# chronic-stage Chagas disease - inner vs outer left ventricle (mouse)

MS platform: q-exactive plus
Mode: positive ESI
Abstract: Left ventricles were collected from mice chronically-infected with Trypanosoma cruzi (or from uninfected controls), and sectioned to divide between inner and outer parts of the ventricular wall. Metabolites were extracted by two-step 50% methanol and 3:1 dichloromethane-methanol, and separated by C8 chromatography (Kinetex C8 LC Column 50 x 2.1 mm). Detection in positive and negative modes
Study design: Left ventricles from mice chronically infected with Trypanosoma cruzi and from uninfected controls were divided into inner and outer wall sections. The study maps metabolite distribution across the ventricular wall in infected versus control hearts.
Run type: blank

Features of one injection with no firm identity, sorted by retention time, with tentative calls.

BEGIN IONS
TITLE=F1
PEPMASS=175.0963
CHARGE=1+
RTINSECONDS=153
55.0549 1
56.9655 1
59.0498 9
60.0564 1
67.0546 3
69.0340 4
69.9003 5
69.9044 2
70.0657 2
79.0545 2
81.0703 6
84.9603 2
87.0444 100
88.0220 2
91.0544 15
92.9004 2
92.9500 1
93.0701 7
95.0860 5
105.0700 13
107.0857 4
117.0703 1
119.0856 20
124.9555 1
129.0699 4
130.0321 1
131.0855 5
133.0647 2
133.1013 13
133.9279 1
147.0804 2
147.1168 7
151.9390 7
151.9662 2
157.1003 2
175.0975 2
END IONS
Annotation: Ion C8H15O4+, likely [M+H]+ of C8H14O4; structure open.
Annotated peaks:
  59.0498 = C3H7O+ (C5H8O3 lost)
  69.0340 = C4H5O+ (C4H10O3 lost)
  81.0703 = C6H9+ (C2H6O4 lost)
  87.0444 = C4H7O2+ (C4H8O2 lost)
  91.0544 = C7H7+ (CH8O4 lost)
  93.0701 = C7H9+ (CH6O4 lost)
  95.0860 = C7H11+ (CH4O4 lost)
  175.0975 = precursor

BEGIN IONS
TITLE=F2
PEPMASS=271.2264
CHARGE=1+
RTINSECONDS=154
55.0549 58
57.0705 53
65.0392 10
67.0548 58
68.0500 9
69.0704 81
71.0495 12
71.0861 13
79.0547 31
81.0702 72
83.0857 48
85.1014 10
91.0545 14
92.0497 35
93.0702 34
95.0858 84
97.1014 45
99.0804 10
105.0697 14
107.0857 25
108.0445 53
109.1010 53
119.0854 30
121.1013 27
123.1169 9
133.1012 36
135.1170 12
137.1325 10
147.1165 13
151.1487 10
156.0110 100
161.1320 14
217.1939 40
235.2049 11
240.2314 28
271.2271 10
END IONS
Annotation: Ion formula C16H31O3+; adduct and structure open.
Annotated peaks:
  55.0549 = C4H7+
  57.0705 = C4H9+
  65.0392 = C5H5+
  67.0548 = C5H7+
  69.0704 = C5H9+
  71.0495 = C4H7O+
  71.0861 = C5H11+
  79.0547 = C6H7+ (C10H24O3 lost)
  81.0702 = C6H9+ (C10H22O3 lost)
  83.0857 = C6H11+ (C10H20O3 lost)
  85.1014 = C6H13+ (C10H18O3 lost)
  91.0545 = C7H7+ (C9H24O3 lost)
  93.0702 = C7H9+ (C9H22O3 lost)
  95.0858 = C7H11+ (C9H20O3 lost)
  97.1014 = C7H13+ (C9H18O3 lost)
  99.0804 = C6H11O+ (C10H20O2 lost)
  105.0697 = C8H9+ (C8H22O3 lost)
  107.0857 = C8H11+ (C8H20O3 lost)
  109.1010 = C8H13+ (C8H18O3 lost)
  119.0854 = C9H11+ (C7H20O3 lost)
  121.1013 = C9H13+ (C7H18O3 lost)
  123.1169 = C9H15+ (C7H16O3 lost)
  133.1012 = C10H13+ (C6H18O3 lost)
  135.1170 = C10H15+ (C6H16O3 lost)
  137.1325 = C10H17+ (C6H14O3 lost)
  147.1165 = C11H15+ (C5H16O3 lost)
  151.1487 = C11H19+ (C5H12O3 lost)
  271.2271 = precursor

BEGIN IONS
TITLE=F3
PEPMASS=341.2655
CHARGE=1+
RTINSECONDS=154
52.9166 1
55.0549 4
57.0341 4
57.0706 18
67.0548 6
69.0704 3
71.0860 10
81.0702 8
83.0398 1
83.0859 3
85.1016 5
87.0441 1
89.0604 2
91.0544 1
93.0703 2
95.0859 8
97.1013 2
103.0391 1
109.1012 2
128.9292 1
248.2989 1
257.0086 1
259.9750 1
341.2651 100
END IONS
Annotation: Small ions: 109.1012 C8H13+, 103.0391 C4H7O3+, 97.1013 C7H13+, 95.0859 C7H11+, 93.0703 C7H9+, 91.0544 C7H7+, 89.0604 C4H9O2+, 87.0441 C4H7O2+, 85.1016 C6H13+, 83.0859 C6H11+, 81.0702 C6H9+, 71.0860 C5H11+, 69.0704 C5H9+, 67.0548 C5H7+, 57.0706 C4H9+, 57.0341 C3H5O+, 55.0549 C4H7+. Candidate ion formulas, none certain: C18H38NaO4+, score 0.13. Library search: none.

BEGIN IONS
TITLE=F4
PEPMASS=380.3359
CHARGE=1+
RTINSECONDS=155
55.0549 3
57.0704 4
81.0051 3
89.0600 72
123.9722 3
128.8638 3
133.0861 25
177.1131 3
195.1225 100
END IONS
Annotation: Tentatively 3,6,9,12-Tetraoxatetracosan-1-ol, CCCCCCCCCCCCOCCOCCOCCOCCO or a related isomer (C20H42O5, [M+NH4]+).
Annotated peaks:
  57.0704 = C4H9+
  195.1225 = C8H19O5+ (C12H27N lost)
Chance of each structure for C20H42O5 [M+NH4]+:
  3,6,9,12-Tetraoxatetracosan-1-ol, CCCCCCCCCCCCOCCOCCOCCOCCO 68%
  2-[2-[2-(2-dodecan-2-yloxyethoxy)ethoxy]ethoxy]ethanol, CCCCCCCCCCC(C)OCCOCCOCCOCCO 9%
  2-[2-[2-(2-dodecan-3-yloxyethoxy)ethoxy]ethoxy]ethanol, CCCCCCCCCC(CC)OCCOCCOCCOCCO 6%
  something else 17%

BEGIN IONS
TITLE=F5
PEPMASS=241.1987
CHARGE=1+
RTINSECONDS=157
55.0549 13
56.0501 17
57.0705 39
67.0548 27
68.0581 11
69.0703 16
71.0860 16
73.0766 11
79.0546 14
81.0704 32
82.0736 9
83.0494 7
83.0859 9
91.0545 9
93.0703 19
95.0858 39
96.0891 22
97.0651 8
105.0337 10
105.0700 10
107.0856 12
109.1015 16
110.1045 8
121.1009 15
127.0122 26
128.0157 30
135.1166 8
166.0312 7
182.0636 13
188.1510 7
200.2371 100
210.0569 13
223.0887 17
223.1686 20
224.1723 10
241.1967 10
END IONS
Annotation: Ion formula C14H26NO2+; adduct and structure open. What was isolated is the M+1 isotope of that ion.

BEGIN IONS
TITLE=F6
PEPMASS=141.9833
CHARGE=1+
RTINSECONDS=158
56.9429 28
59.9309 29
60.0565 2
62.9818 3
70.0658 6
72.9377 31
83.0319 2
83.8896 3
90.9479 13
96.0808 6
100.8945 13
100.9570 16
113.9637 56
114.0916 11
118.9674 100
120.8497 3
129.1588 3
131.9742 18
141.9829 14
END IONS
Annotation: Likely inorganic or metal-containing ion.

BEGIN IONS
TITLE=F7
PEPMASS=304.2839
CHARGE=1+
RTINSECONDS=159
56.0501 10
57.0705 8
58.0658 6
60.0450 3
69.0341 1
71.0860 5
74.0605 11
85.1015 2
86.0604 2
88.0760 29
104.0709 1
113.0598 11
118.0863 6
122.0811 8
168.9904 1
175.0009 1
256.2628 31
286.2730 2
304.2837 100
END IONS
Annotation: Ion formula C17H38NO3+; adduct and structure open.
Annotated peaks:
  56.0501 = C3H6N+
  57.0705 = C4H9+
  58.0658 = C3H8N+
  60.0450 = C2H6NO+
  69.0341 = C4H5O+
  71.0860 = C5H11+
  74.0605 = C3H8NO+
  85.1015 = C6H13+
  86.0604 = C4H8NO+
  88.0760 = C4H10NO+
  113.0598 = C6H9O2+ (C11H29NO lost)
  118.0863 = C5H12NO2+ (C12H26O lost)
  122.0811 = C4H12NO3+ (C13H26 lost)
  304.2837 = precursor

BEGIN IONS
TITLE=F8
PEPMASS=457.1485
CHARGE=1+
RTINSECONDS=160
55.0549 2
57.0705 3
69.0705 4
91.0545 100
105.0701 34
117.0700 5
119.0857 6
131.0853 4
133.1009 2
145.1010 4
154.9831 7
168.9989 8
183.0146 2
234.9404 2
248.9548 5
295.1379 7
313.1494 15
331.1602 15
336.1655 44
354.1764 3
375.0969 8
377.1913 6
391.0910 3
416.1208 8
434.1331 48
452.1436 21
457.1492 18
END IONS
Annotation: Small ions: 119.0857 C9H11+, 105.0701 C8H9+, 91.0545 C7H7+. Often a marker: 91.0545 (benzyl or tropylium); isomers are possible. No formula scored well. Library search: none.

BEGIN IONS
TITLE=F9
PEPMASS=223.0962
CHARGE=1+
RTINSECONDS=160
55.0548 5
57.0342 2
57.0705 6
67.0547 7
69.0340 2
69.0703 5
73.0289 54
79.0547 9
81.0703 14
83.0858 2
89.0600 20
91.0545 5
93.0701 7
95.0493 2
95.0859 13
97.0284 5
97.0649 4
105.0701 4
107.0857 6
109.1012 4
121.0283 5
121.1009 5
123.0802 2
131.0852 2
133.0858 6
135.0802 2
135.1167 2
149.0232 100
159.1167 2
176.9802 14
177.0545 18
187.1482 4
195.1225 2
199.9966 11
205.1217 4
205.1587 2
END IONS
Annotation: Tentatively Diethyl phthalate, CCOC(=O)c1ccccc1C(=O)OCC or a related isomer (C12H14O4, [M+H]+).
Annotated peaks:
  55.0548 = C4H7+ (C8H8O4 lost)
  57.0705 = C4H9+ (C8H6O4 lost)
  67.0547 = C5H7+ (C7H8O4 lost)
  69.0703 = C5H9+ (C7H6O4 lost)
  73.0289 = C3H5O2+ (C9H10O2 lost)
  79.0547 = C6H7+ (C6H8O4 lost)
  81.0703 = C6H9+ (C6H6O4 lost)
  89.0600 = C4H9O2+ (C8H6O2 lost)
  91.0545 = C7H7+ (C5H8O4 lost)
  93.0701 = C7H9+ (C5H6O4 lost)
  95.0859 = C7H11+ (C5H4O4 lost)
  97.0284 = C5H5O2+ (C7H10O2 lost)
  97.0649 = C6H9O+ (C6H6O3 lost)
  105.0701 = C8H9+ (C4H6O4 lost)
  107.0857 = C8H11+ (C4H4O4 lost)
  109.1012 = C8H13+ (C4H2O4 lost)
  121.0283 = C7H5O2+ (C5H10O2 lost)
  121.1009 = C9H13+ (C3H2O4 lost)
  149.0232 = C8H5O3+ (C4H10O lost)
  177.0545 = C10H9O3+ (C2H6O lost)
Chance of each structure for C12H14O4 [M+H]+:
  Diethyl phthalate, CCOC(=O)c1ccccc1C(=O)OCC 36%
  something else 64%

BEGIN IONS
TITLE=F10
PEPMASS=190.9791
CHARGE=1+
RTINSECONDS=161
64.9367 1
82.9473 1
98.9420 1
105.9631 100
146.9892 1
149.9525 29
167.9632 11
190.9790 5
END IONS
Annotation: Likely inorganic or metal-containing ion.

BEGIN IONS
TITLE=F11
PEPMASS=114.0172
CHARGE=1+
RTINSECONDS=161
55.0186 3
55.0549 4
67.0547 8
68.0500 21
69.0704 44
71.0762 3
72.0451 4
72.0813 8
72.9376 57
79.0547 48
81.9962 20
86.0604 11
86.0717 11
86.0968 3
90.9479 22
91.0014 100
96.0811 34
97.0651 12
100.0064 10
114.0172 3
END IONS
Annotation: No formula scored well. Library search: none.

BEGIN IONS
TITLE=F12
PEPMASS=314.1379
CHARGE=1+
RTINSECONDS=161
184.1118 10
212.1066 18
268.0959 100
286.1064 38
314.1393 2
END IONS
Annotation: Best structure, with high confidence: Coumarin 314, CCOC(=O)c1cc2cc3c4c(c2oc1=O)CCCN4CCC3 (C18H19NO4, [M+H]+).

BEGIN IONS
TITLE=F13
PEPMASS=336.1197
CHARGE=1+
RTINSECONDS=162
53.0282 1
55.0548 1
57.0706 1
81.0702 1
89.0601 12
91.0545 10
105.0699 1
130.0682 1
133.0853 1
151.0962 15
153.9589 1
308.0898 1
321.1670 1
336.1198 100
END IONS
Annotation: Tentative composition C18H19NNaO4+.
Annotated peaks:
  55.0548 = C4H7+
  57.0706 = C4H9+
  81.0702 = C6H9+
  91.0545 = C7H7+
  105.0699 = C8H9+
  308.0898 = C16H15NNaO4+ (C2H4 lost)
  336.1198 = precursor

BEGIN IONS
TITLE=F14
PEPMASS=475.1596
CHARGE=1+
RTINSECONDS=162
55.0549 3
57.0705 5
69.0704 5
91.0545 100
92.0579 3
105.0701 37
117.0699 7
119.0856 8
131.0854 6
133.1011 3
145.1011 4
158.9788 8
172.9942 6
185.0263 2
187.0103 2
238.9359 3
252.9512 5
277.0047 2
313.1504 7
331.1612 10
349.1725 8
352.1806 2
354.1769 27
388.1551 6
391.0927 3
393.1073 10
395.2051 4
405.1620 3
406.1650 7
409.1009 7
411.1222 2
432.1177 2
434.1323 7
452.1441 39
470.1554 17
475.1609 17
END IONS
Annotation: Small ions: 131.0854 C10H11+, 119.0856 C9H11+, 117.0699 C9H9+, 105.0701 C8H9+, 91.0545 C7H7+. Often a marker: 91.0545 (benzyl or tropylium); isomers are possible. No formula scored well. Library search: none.

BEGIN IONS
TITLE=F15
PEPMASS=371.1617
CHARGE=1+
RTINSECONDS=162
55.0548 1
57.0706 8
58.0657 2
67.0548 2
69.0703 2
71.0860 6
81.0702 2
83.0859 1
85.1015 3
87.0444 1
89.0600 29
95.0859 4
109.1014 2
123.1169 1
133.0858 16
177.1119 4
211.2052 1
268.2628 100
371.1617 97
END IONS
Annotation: Small ions: 133.0858 C6H13O3+, 89.0600 C4H9O2+, 71.0860 C5H11+, 57.0706 C4H9+. Often a marker: 133.0858 (polyethylene glycol unit), 89.0600 (polyethylene glycol unit); isomers are possible. No formula scored well. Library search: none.
